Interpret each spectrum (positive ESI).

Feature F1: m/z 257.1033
Strong: m/z 257.103 [C13H13N4O2+ (precursor)],186.103 [C11H12N3+]
Medium: m/z 214.098 [C12H12N3O+]
Weak: m/z 216.077 [C11H10N3O2+],159.092,171.079,109.101,173.096,123.081,183.102,179.107,193.123
Call: Tentatively Lumiflavin, Cc1cc2nc3c(O)nc(=O)nc-3n(C)c2cc1C (C13H12N4O2, [M+H]+). Estimated probability 0.55. RT 875 s.
Possible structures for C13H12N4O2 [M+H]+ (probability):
- Lumiflavin, Cc1cc2nc3c(O)nc(=O)nc-3n(C)c2cc1C 55%
- other 45%

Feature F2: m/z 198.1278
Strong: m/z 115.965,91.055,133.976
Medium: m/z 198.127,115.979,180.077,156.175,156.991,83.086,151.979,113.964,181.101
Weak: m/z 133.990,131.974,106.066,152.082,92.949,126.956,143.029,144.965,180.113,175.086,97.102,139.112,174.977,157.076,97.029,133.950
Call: The ion is C14H16N+. Much of the strong signal is not assigned to this ion. RT 789 s.

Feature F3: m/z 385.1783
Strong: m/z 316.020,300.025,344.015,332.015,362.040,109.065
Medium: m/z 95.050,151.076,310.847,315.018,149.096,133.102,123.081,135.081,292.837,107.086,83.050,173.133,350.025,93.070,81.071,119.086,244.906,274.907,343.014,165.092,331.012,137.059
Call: Small ions: 173.133 C13H17+, 165.092 C10H13O2+, 151.076 C9H11O2+, 119.086 C9H11+, 109.065 C7H9O+, 107.086 C8H11+, 93.070 C7H9+. No confident formula. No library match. RT 788 s.

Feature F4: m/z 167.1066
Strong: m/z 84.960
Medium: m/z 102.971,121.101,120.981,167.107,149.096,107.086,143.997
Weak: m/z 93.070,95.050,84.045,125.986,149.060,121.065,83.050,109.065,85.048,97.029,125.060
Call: Ion C10H15O2+, likely [M+H]+ of C10H14O2; structure open. Much of the strong signal is not assigned to this ion. RT 857 s.

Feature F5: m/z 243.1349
Strong: m/z 172.087 [C10H10N3+],216.077,200.082 [C9H8N6+•]
Medium: m/z 198.066,202.109 [C10H12N5+],161.082 [C8H9N4+],174.102 [C10H12N3+],218.092
Weak: m/z 190.097,145.076,170.071,220.119
Call: Best ion formula, uncertain: C12H15N6+. Another ion of the same compound would help confirm this. Estimated probability 0.71. RT 781 s.

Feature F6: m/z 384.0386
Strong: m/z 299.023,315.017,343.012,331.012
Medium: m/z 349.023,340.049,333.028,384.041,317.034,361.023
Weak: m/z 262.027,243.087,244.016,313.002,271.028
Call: Formula candidates: C18H11ClN3O5+ (87% of fragment height). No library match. RT 793 s.

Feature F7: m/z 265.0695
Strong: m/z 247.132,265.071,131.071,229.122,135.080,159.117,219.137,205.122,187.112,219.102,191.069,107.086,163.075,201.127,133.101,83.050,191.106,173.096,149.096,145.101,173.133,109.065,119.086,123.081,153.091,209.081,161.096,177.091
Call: The ion is C12H10N4NaO2+. Another ion of the same compound would help confirm this. Much of the strong signal is not assigned to this ion. RT 889 s.

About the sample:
Study organism: Bacillariophyta
Mass spectrometer: Q Exactive
Preparation in this study: Culture extracts concentrated by PPL solid-phase extraction; analysed on a Q Exactive LC-MS.
Study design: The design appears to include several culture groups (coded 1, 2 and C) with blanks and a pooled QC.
Extract: PPL solid-phase extraction
Study: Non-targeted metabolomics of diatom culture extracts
